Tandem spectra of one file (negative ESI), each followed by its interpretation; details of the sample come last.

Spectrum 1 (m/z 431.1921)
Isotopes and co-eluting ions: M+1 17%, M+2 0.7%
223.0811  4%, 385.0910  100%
Tentative composition C20H31O10-. This scan alone may not settle the call. Much of the strong signal is not assigned to this ion. RT 39.7 min. Energy setting: 35.

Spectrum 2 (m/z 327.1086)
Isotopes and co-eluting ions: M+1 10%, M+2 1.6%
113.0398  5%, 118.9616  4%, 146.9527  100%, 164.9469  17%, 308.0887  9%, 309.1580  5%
Tentative composition C15H19O8-. This scan alone may not settle the call. Much of the strong signal is not assigned to this ion. RT 39.4 min. Energy setting: 35.

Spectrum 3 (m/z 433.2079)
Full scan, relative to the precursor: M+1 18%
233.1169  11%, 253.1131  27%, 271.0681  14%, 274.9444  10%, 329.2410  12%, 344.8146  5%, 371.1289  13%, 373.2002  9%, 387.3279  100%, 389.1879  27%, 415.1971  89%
Tentative composition C20H33O10-. This scan alone may not settle the call. Much of the strong signal is not assigned to this ion. RT 40.3 min. Energy setting: 35.

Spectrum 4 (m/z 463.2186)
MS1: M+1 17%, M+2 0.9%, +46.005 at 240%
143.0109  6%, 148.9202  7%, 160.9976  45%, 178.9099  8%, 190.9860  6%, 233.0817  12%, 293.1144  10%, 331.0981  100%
Tentative composition C21H35O11-. Another ion of the same compound would help confirm this. Much of the strong signal is not assigned to this ion. RT 40.4 min. Energy setting: 35.

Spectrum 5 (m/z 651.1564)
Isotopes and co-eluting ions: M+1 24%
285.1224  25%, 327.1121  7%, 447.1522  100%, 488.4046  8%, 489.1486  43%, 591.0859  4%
Tentative composition C29H31O17-. RT 39.6 min. Energy setting: 35.

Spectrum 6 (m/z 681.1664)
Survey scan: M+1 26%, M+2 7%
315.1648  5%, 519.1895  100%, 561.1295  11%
Tentative composition C30H33O18-. This scan alone may not settle the call. Confidence 0.81. RT 39.4 min. Energy setting: 35.
Fragment ions: 519.1895 C26H31O11-

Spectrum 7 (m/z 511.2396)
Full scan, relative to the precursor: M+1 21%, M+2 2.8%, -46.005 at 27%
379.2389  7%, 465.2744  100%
Tentative composition C22H39O13-. This scan alone may not settle the call. Much of the strong signal is not assigned to this ion. RT 39.0 min. Energy setting: 35.

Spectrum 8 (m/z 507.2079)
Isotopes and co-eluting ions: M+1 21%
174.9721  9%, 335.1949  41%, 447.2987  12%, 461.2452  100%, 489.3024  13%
Tentative composition C22H35O13-. Another ion of the same compound would help confirm this. Much of the strong signal is not assigned to this ion. RT 39.6 min. Energy setting: 35.

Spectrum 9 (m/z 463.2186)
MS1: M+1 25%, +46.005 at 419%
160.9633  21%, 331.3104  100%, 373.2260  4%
Tentative composition C21H35O11-. May be an in-source fragment. Much of the strong signal is not assigned to this ion. RT 39.3 min. Energy setting: 35.

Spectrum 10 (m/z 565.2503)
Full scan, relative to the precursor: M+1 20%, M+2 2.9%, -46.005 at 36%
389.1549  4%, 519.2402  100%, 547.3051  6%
Candidate ion formulas, none certain: C33H36F3N2OS-, score 0.49. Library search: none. RT 39.3 min. Energy setting: 35.

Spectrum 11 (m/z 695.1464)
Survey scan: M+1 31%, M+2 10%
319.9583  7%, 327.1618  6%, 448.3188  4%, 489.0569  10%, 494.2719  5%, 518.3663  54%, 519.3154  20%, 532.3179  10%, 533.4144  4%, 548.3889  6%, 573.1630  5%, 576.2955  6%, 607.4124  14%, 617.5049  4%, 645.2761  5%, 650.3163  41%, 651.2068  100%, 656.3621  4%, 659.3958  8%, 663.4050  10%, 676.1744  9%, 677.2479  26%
Tentative composition C30H31O19-. This scan alone may not settle the call. Much of the strong signal is not assigned to this ion. RT 39.5 min. Energy setting: 35.

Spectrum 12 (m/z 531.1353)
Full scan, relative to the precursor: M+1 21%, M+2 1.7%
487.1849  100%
Tentative composition C22H27O15-. This scan alone may not settle the call. Much of the strong signal is not assigned to this ion. RT 39.9 min. Energy setting: 35.

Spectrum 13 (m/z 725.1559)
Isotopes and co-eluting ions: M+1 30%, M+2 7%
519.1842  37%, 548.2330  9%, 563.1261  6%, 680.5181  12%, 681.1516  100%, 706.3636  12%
Tentative composition C31H33O20-. This scan alone may not settle the call. Much of the strong signal is not assigned to this ion. RT 39.9 min. Energy setting: 35.

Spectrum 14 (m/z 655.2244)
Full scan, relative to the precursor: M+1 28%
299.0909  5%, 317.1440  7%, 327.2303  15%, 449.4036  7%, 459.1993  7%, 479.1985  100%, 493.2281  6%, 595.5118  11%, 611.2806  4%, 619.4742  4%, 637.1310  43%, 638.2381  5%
Tentative composition C30H39O16-. RT 39.5 min. Energy setting: 35.

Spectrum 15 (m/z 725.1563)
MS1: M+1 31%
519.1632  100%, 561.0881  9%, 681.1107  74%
Tentative composition C31H33O20-. This scan alone may not settle the call. RT 39.5 min. Energy setting: 35.

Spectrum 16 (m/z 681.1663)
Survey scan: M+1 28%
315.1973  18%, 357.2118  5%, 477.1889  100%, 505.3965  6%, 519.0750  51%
Candidate ion formulas, none certain: C34H35O11P2-, score 0.29; C24H34N4O17P-, score 0.15. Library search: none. RT 40.0 min. Energy setting: 35.

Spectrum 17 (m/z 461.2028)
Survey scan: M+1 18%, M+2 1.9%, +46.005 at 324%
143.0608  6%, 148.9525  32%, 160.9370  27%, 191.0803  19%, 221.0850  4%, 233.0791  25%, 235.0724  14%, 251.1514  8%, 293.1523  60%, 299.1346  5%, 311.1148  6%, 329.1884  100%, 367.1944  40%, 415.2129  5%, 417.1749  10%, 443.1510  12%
Tentative composition C21H33O11-. This scan alone may not settle the call. Much of the strong signal is not assigned to this ion. RT 40.3 min. Energy setting: 35.

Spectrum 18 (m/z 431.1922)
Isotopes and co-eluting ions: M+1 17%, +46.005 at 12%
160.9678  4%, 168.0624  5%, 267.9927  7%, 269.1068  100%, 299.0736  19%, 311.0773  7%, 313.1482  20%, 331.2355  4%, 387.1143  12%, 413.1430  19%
Tentative composition C20H31O10-. This scan alone may not settle the call. Much of the strong signal is not assigned to this ion. RT 39.2 min. Energy setting: 35.

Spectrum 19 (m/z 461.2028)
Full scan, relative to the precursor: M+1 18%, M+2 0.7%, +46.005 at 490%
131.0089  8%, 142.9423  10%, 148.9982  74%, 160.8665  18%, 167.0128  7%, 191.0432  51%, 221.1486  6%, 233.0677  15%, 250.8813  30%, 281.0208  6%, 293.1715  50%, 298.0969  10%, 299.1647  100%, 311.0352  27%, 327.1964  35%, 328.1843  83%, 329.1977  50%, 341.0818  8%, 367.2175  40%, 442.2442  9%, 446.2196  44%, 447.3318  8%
Tentative composition C21H33O11-. This scan alone may not settle the call. Much of the strong signal is not assigned to this ion. RT 39.9 min. Energy setting: 35.

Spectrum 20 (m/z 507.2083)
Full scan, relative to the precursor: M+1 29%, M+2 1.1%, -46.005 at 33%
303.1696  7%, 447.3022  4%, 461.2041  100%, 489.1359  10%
Tentative composition C22H35O13-. Confidence 0.65. RT 39.2 min. Energy setting: 35.
Fragment ions: 461.2041 C21H33O11- (loss of CH2O2)

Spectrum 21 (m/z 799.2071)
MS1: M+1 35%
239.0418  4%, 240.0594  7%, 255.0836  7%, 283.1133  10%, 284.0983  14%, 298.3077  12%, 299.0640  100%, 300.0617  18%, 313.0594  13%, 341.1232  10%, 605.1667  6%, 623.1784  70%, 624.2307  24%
Tentative composition C38H39O19-. This scan alone may not settle the call. RT 39.2 min. Energy setting: 35.

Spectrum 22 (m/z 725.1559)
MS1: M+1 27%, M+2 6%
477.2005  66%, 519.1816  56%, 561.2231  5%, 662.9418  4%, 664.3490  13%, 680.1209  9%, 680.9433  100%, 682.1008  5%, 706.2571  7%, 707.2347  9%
Tentative composition C31H33O20-. This scan alone may not settle the call. Much of the strong signal is not assigned to this ion. RT 40.3 min. Energy setting: 35.

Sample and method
Listed for the study as a whole: Petroselinum crispum, blank sample
Instrument: LTQ-FT (Thermo Fisher Scientific)
This injection: treatment: greenhouse grown; cultivar: Paramount; organism: Petroselinum crispum; tissue: shoot
Dataset: LC-MS analysis of parsley
